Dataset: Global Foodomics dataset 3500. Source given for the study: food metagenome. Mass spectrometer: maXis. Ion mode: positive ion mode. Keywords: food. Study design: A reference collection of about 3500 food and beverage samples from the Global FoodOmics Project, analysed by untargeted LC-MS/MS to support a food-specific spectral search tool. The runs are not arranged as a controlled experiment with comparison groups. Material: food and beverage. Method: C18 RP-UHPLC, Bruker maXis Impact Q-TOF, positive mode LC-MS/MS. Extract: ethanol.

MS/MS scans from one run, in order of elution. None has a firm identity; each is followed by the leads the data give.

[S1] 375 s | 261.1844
{"ms2": {"177.0901": [43, "C11H13O2+ (C6H12 lost)"], "176.0816": 8, "164.0758": 7, "163.0743": [90, "C10H11O2+ (C7H14 lost)"], "161.0595": [7, "C10H9O2+ (C7H16 lost)"], "159.0780": 13, "151.0750": [14, "C9H11O2+ (C8H14 lost)"], "146.0667": 13, "145.0641": [81, "C10H9O+ (C7H16O lost)"], "138.0630": 11, "137.0589": 100, "132.0508": 13, "131.0833": 14, "131.0484": [94, "C9H7O+ (C8H18O lost)"], "122.0363": 8, "117.0692": [40, "C9H9+ (C8H16O2 lost)"], "115.0546": [9, "C9H7+ (C8H18O2 lost)"], "103.0539": [44, "C8H7+ (C9H18O2 lost)"]}}
Interpretation: Tentatively Paradol, CCCCCCCC(=O)CCc1ccc(O)c(OC)c1 or a related isomer (C17H26O3, [M+H-H2O]+). (p = 0.52).
Structure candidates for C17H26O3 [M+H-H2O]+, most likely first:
- Paradol, CCCCCCCC(=O)CCc1ccc(O)c(OC)c1 (0.39)
- not listed (0.61)

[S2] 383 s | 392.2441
{"ms2": {"392.2438": [8, "C22H34NO5+ (precursor)"], "347.2379": 2, "346.2380": [10, "C21H32NO3+ (CH2O2 lost)"], "256.1913": [6, "C14H26NO3+ (C8H8O2 lost)"], "214.1805": [13, "C12H24NO2+ (C10H10O3 lost)"], "210.1853": [7, "C13H24NO+ (C9H10O4 lost)"], "177.0551": [5, "C10H9O3+"], "168.1709": 13, "158.1156": 3, "138.0632": 7, "137.0591": 100, "122.0345": 4}}
Interpretation: Ion C22H34NO5+, likely [M+H]+ of C22H33NO5; structure open. (p = 0.82)

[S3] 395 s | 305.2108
{"ms2": {"189.0901": 3, "178.0937": 9, "177.0902": [81, "C11H13O2+ (C8H16O lost)"], "175.0748": [5, "C11H11O2+ (C8H18O lost)"], "163.0718": 5, "162.0664": 30, "157.0636": 2, "146.0670": 11, "145.0638": [100, "C10H9O+ (C9H20O2 lost)"], "143.0483": [6, "C10H7O+ (C9H22O2 lost)"], "138.0624": 3, "137.0587": 33, "118.0722": 3, "117.0692": [32, "C9H9+ (C10H20O3 lost)"], "115.0531": [6, "C9H7+ (C10H22O3 lost)"]}}
Interpretation: [M+H-H2O]+ of C19H30O4, probably 8-Gingerol, CCCCCCCC(O)CC(=O)CCc1ccc(O)c(OC)c1. Likely class: Phenols. (p = 0.73).
Structure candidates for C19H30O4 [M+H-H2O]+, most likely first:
- 8-Gingerol, CCCCCCCC(O)CC(=O)CCc1ccc(O)c(OC)c1 (0.73)
- not listed (0.27)

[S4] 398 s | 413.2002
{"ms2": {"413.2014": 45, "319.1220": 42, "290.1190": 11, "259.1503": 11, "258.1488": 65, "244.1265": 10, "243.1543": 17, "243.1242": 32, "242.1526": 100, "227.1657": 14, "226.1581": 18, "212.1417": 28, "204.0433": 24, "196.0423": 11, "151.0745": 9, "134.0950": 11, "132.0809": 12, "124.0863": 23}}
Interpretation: By mass alone: 132.0809 C9H10N+. Candidate ion formulas, none certain: C22H29N4O2S+ (score 0.18, explains 95%).

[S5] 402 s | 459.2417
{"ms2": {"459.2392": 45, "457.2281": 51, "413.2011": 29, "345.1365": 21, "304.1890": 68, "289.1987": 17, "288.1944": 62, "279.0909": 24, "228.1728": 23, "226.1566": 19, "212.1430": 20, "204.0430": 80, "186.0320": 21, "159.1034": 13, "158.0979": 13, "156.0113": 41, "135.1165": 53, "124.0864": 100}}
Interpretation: Mass differences fit C2H6O to 413.2011. By mass alone: 135.1165 C10H15+.

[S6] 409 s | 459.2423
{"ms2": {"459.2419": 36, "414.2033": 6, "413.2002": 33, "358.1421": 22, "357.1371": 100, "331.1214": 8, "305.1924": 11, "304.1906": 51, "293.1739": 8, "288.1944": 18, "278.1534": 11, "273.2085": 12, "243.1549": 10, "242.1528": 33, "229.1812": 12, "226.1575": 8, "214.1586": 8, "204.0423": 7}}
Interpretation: Mass differences fit C2H6O to 413.2002.

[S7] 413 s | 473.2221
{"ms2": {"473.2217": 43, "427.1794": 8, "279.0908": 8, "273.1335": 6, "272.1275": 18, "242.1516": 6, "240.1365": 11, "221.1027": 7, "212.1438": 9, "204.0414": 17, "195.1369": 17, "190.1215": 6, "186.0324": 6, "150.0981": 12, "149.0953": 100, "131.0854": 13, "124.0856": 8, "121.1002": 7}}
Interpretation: By mass alone: 131.0854 C10H11+. Candidate ion formulas, none certain: C20H33N4O9+ (score 0.14, explains 94%); C24H33N4O4S+ (score 0.10, explains 100%).

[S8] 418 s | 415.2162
{"ms2": {"415.2163": [36, "C22H31N4O2S+ (precursor)"], "351.2529": [5, "C22H31N4+ (O2S lost)"], "292.1352": [10, "C16H22NO2S+ (C6H9N3 lost)"], "261.1682": 7, "260.1633": [49, "C16H22NO2+ (C6H9N3S lost)"], "246.1839": [7, "C16H24NO+ (C6H7N3OS lost)"], "245.1734": 17, "244.1688": [100, "C16H22NO+ (C6H9N3OS lost)"], "232.1686": [17, "C15H22NO+ (C7H9N3OS lost)"], "230.1882": [7, "C16H24N+ (C6H7N3O2S lost)"], "229.1805": 25, "228.1733": [21, "C16H22N+ (C6H9N3O2S lost)"], "215.1596": 5, "214.1583": [21, "C15H20N+"], "204.0416": 8, "146.0966": 3, "132.0785": 3, "124.0859": [16, "C6H10N3+"]}}
Interpretation: Ion formula probably C22H31N4O2S+. (p = 0.64)

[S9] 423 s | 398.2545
{"ms2": {"261.1844": [12, "C17H25O2+ (C4H11NO4 lost)"], "191.1056": 3, "177.0901": [13, "C11H13O2+"], "164.0783": 4, "163.0745": [39, "C10H11O2+"], "145.0641": [5, "C10H9O+"], "138.0623": 9, "137.0588": 100, "131.0485": [12, "C9H7O+"]}}
Interpretation: Tentatively Diacetoxy-6-gingerdiol, CCCCCC(CC(CCc1ccc(O)c(OC)c1)OC(C)=O)OC(C)=O or a related isomer (C21H32O6, [M+NH4]+). (p = 0.65).
Structure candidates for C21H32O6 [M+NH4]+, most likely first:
- Diacetoxy-6-gingerdiol, CCCCCC(CC(CCc1ccc(O)c(OC)c1)OC(C)=O)OC(C)=O (0.65)
- not listed (0.35)

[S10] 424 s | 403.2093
{"ms2": {"403.2093": [70, "C21H32NaO6+ (precursor)"], "344.1898": 3, "343.1877": 13, "283.1665": 5, "261.1840": [9, "C17H25O2+ (C4H7NaO4 lost)"], "177.0905": [13, "C11H13O2+"], "164.0783": 4, "163.0748": [36, "C10H11O2+"], "159.0410": [6, "C8H8NaO2+"], "145.0630": 5, "138.0620": 10, "137.0590": 100, "131.0482": [14, "C9H7O+"], "122.0358": 3}}
Interpretation: [M+Na]+ of C21H32O6; probably Diacetoxy-6-gingerdiol, CCCCCC(CC(CCc1ccc(O)c(OC)c1)OC(C)=O)OC(C)=O or a near isomer. (p = 0.77).
Structure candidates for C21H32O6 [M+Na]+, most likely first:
- Diacetoxy-6-gingerdiol, CCCCCC(CC(CCc1ccc(O)c(OC)c1)OC(C)=O)OC(C)=O (0.77)
- not listed (0.23)

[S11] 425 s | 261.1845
{"ms2": {"191.1067": [18, "C12H15O2+ (C5H10 lost)"], "178.0928": 7, "177.0905": [56, "C11H13O2+ (C6H12 lost)"], "163.0741": [88, "C10H11O2+ (C7H14 lost)"], "159.0800": [41, "C11H11O+ (C6H14O lost)"], "151.0744": [24, "C9H11O2+ (C8H14 lost)"], "146.0678": 9, "145.0642": [85, "C10H9O+ (C7H16O lost)"], "144.0566": 8, "138.0622": 10, "137.0588": 96, "132.0517": 11, "131.0849": [30, "C10H11+ (C7H14O2 lost)"], "131.0483": [100, "C9H7O+ (C8H18O lost)"], "122.0354": 7, "117.0694": [45, "C9H9+ (C8H16O2 lost)"], "115.0539": [8, "C9H7+ (C8H18O2 lost)"], "103.0537": [39, "C8H7+ (C9H18O2 lost)"]}}
Interpretation: Tentatively Paradol, CCCCCCCC(=O)CCc1ccc(O)c(OC)c1 or a related isomer (C17H26O3, [M+H-H2O]+). Likely class: Phenols. (p = 0.52).
Structure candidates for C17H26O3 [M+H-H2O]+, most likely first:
- Paradol, CCCCCCCC(=O)CCc1ccc(O)c(OC)c1 (0.39)
- not listed (0.61)

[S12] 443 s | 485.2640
{"ms2": {"485.2640": [40, "C23H43NaO7P+ (precursor)"], "359.2580": 5, "338.2730": 19, "337.2739": [81, "C21H37O3+ (C2H6NaO4P lost)"], "223.0324": [5, "C5H13NaO6P+"], "176.9898": 4, "149.1318": [5, "C11H17+"], "148.9960": [100, "C2H7NaO4P+"], "137.0591": 7, "133.0994": 4, "123.1171": [7, "C9H15+"], "121.1010": [4, "C9H13+"], "109.1093": 5, "95.0849": [8, "C7H11+"]}}
Interpretation: Tentatively CCCCCC=CCC=CCCCCCCCC(=O)OCC(O)COP(=O)(O)OCC or a related isomer (C23H43O7P, [M+Na]+). (p = 0.52).
Structure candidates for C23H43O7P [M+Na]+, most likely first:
- CCCCCC=CCC=CCCCCCCCC(=O)OCC(O)COP(=O)(O)OCC (0.35)
- CCCCCC=CCC=CCCCCCCCC(=O)OCC(O)COP(=O)(OC)OC (in silico) (0.07)
- not listed (0.58)

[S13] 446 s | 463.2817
{"ms2": {"461.2599": 3, "339.2794": 3, "338.2777": 24, "337.2737": [100, "C21H37O3+ (C2H7O4P lost)"], "263.2382": 4, "201.0516": [6, "C5H14O6P+"], "183.0391": 9, "155.0111": 6, "133.1017": [4, "C10H13+"], "127.0148": [10, "C2H8O4P+"], "123.1175": 4, "121.0978": 3, "119.0855": [4, "C9H11+"], "109.1008": [6, "C8H13+"], "107.0848": 3, "98.9833": [10, "H4O4P+"], "97.1015": 3, "95.0853": [8, "C7H11+"]}}
Interpretation: Tentatively CCCCCC=CCC=CCCCCCCCC(=O)OCC(O)COP(=O)(O)OCC or a related isomer (C23H43O7P, [M+H]+). (p = 0.53).
Structure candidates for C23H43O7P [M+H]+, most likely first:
- CCCCCC=CCC=CCCCCCCCC(=O)OCC(O)COP(=O)(O)OCC (0.41)
- CCCCCC=CCC=CCCCCCCCC(=O)OC(CO)COP(=O)(O)OCC (in silico) (0.05)
- not listed (0.54)

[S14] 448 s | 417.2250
{"ms2": {"417.2242": [81, "C22H34NaO6+ (precursor)"], "415.3080": 4, "359.2084": 2, "358.2059": 4, "357.2031": 25, "298.1825": 3, "297.1822": 16, "276.2036": 3, "275.1986": 20, "221.1562": 2, "193.1195": 2, "192.1086": 3, "191.1073": [17, "C12H15O2+"], "178.0968": 4, "177.0902": [54, "C11H13O2+"], "165.0928": 2, "152.0771": 8, "151.0739": [100, "C9H11O2+"]}}
Interpretation: [M+Na]+ of C22H34O6; probably CCCCCC(CC(CCc1ccc(OC)c(OC)c1)OC(C)=O)OC(C)=O or a near isomer. Likely class: Fatty Acyls. (p = 0.73).
Structure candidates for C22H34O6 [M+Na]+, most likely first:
- CCCCCC(CC(CCc1ccc(OC)c(OC)c1)OC(C)=O)OC(C)=O (0.73)
- not listed (0.27)

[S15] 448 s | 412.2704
{"ms2": {"276.2043": 3, "275.2000": [15, "C18H27O2+ (C4H11NO4 lost)"], "205.1209": 4, "191.1065": [16, "C12H15O2+"], "178.0936": 6, "177.0903": [49, "C11H13O2+"], "152.0777": 11, "151.0748": [100, "C9H11O2+"], "146.0709": 4}}
Interpretation: [M+NH4]+ of C22H34O6; probably CCCCCC(CC(CCc1ccc(OC)c(OC)c1)OC(C)=O)OC(C)=O or a near isomer. (p = 0.76).
Structure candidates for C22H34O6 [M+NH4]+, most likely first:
- CCCCCC(CC(CCc1ccc(OC)c(OC)c1)OC(C)=O)OC(C)=O (0.76)
- not listed (0.24)

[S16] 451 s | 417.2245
{"ms2": {"417.2249": [48, "C22H34NaO6+ (precursor)"], "358.2088": 4, "357.2024": [17, "C20H30NaO4+ (C2H4O2 lost)"], "297.1811": 6, "275.1995": [11, "C18H27O2+ (C4H7NaO4 lost)"], "205.1232": 2, "191.1055": [11, "C12H15O2+"], "178.0934": 7, "177.0901": [41, "C11H13O2+"], "152.0777": 11, "151.0744": [100, "C9H11O2+"], "146.0714": 3}}
Interpretation: [M+Na]+ of C22H34O6; probably CCCCCC(CC(CCc1ccc(OC)c(OC)c1)OC(C)=O)OC(C)=O or a near isomer. (p = 0.73).
Structure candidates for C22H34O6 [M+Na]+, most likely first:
- CCCCCC(CC(CCc1ccc(OC)c(OC)c1)OC(C)=O)OC(C)=O (0.73)
- not listed (0.27)

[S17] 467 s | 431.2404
{"ms2": {"431.2410": [60, "C23H36NaO6+ (precursor)"], "372.2223": 3, "371.2167": [11, "C21H32NaO4+ (C2H4O2 lost)"], "311.1963": 3, "289.2132": 6, "187.1111": 3, "177.0904": [14, "C11H13O2+"], "175.0729": 3, "164.0784": 3, "163.0743": [28, "C10H11O2+"], "159.0395": [6, "C8H8NaO2+"], "145.0632": [4, "C10H9O+"], "138.0618": 9, "137.0587": 100, "131.0496": [5, "C9H7O+"]}}
Interpretation: [M+Na]+ of C23H36O6; probably CCCCCCCC(CC(CCc1ccc(O)c(OC)c1)OC(C)=O)OC(C)=O or a near isomer. Likely class: Fatty Acyls. (p = 0.70).
Structure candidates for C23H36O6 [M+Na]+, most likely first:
- CCCCCCCC(CC(CCc1ccc(O)c(OC)c1)OC(C)=O)OC(C)=O (0.70)
- not listed (0.30)

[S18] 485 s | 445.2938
{"ms2": {"443.3333": 36, "369.2502": 5, "261.1853": [15, "C17H25O2+ (C10H16O3 lost)"], "229.1197": [5, "C15H17O2+"], "177.0884": 8, "164.0791": 6, "163.0742": [32, "C10H11O2+"], "151.1112": [6, "C10H15O+"], "151.0735": [21, "C9H11O2+"], "145.0634": [8, "C10H9O+"], "138.0620": 10, "137.0584": 100, "131.0489": [15, "C9H7O+"]}}
Interpretation: Ion formula probably C27H41O5+. (p = 0.66)

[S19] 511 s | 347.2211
{"ms2": {"347.2220": [38, "C21H31O4+ (precursor)"], "329.2110": [10, "C21H29O3+ (H2O lost)"], "305.2118": 3, "297.1868": 7, "203.0705": [7, "C12H11O3+ (C9H20O lost)"], "197.1509": [12, "C12H21O2+ (*C(O)=CC(=O)CCCCCCCCC)"], "178.0579": 10, "177.0539": [100, "C10H9O3+ (C11H22O lost)"], "175.0741": [5, "C11H11O2+ (C10H20O2 lost)"], "155.1413": [8, "C10H19O+ (*C(=O)CCCCCCCCC)"], "149.0564": 5, "146.0300": 5, "145.0280": [31, "C9H5O2+"], "143.0486": [9, "C10H7O+"], "137.0592": 30, "117.0339": [7, "C8H5O+"], "95.0847": [7, "C7H11+"], "85.1027": 3}}
Interpretation: [M+H]+ of C21H30O4, probably CCCCCCCCCC(=O)C=C(O)C=Cc1ccc(O)c(OC)c1. (p = 0.75).
Structure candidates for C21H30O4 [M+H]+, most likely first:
- CCCCCCCCCC(=O)C=C(O)C=Cc1ccc(O)c(OC)c1 (0.75)
- not listed (0.25)

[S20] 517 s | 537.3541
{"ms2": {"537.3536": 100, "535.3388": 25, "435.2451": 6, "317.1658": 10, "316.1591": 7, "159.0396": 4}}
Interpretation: Ion formula probably C32H50NaO5+. This scan alone may not settle the call.

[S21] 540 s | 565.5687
{"ms2": {"565.5632": [12, "C36H73N2O2+ (precursor)"], "562.3710": 4, "328.3435": 8, "327.3353": [24, "C20H43N2O+"], "311.3123": 20, "310.3102": [100, "C20H40NO+"], "309.3271": [15, "C20H41N2+"], "300.3101": 11, "299.3040": [22, "C18H39N2O+"], "283.2828": 26, "282.2793": [94, "C18H36NO+"], "281.2971": 16}}
Interpretation: Tentatively N-[2-(hexadecanoylamino)ethyl]octadecanamide, CCCCCCCCCCCCCCCCCC(=O)NCCNC(=O)CCCCCCCCCCCCCCC or a related isomer (C36H72N2O2, [M+H]+). Likely class: Fatty Acyls. (p = 0.52).
Structure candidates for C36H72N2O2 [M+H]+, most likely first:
- N-[2-(hexadecanoylamino)ethyl]octadecanamide, CCCCCCCCCCCCCCCCCC(=O)NCCNC(=O)CCCCCCCCCCCCCCC (0.43)
- not listed (0.57)

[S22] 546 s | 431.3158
{"ms2": {"261.1846": [7, "C17H25O2+ (C10H18O2 lost)"], "177.0905": [11, "C11H13O2+"], "164.0779": 3, "163.0747": [32, "C10H11O2+"], "145.0639": [6, "C10H9O+"], "138.0624": 8, "137.0589": 100, "135.1162": 2, "131.0485": [16, "C9H7O+"], "122.0352": 2, "95.0857": 4}}
Interpretation: Ion C27H43O4+, likely [M+H]+ of C27H42O4; structure open. (p = 0.71).
Structure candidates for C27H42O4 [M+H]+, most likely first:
- CCCCCC1CC(CCc2ccc(O)c(OC)c2)OC(C=C(C)CCC=C(C)C)O1 (0.49)
- not listed (0.51)

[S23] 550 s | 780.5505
{"ms2": {"780.5532": [23, "C42H80NNaO8P+ (precursor)"], "722.4828": 7, "721.4792": [14, "C39H71NaO8P+ (C3H9N lost)"], "599.4983": 3, "598.4907": 7, "597.4846": 14, "576.5111": 2, "575.5037": 7, "185.0743": 3, "184.0727": 100, "146.9801": [16, "C2H5NaO4P+"], "124.9987": 2, "86.0955": 2}}
Interpretation: Ion formula probably C42H80NNaO8P+. (p = 0.62)

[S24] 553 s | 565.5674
{"ms2": {"565.5682": [10, "C36H73N2O2+ (precursor)"], "328.3373": 8, "327.3364": [19, "C20H43N2O+"], "311.3137": 21, "310.3110": [92, "C20H40NO+"], "310.2649": 5, "309.3213": 13, "299.3056": [22, "C18H39N2O+"], "283.2812": 22, "282.2793": [100, "C18H36NO+"], "281.2943": [16, "C18H37N2+"]}}
Interpretation: Tentatively N-[2-(hexadecanoylamino)ethyl]octadecanamide, CCCCCCCCCCCCCCCCCC(=O)NCCNC(=O)CCCCCCCCCCCCCCC or a related isomer (C36H72N2O2, [M+H]+). Likely class: Fatty Acyls. (p = 0.52).
Structure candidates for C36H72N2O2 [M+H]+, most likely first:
- N-[2-(hexadecanoylamino)ethyl]octadecanamide, CCCCCCCCCCCCCCCCCC(=O)NCCNC(=O)CCCCCCCCCCCCCCC (0.43)
- not listed (0.57)

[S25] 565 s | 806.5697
{"ms2": {"806.5656": [100, "C46H81NO8P+ (precursor)"], "750.5161": 6, "749.5089": [29, "C43H74O8P+ (C3H7N lost)"], "748.5055": 18, "747.4949": [47, "C43H72O8P+ (C3H9N lost)"], "625.5148": 19, "624.5035": 24, "623.5009": 73, "621.4694": 6, "603.5363": [10, "C39H71O4+"], "602.5212": 14, "601.5181": [23, "C39H69O4+"], "504.3486": 6, "207.9974": 6, "184.0722": [74, "C5H15NO4P+"], "164.9897": 6, "147.9853": 6, "146.9804": 92}}
Interpretation: Composition C46H81NO8P+; not identified further. Likely class: Glycerophospholipids. (p = 0.95)
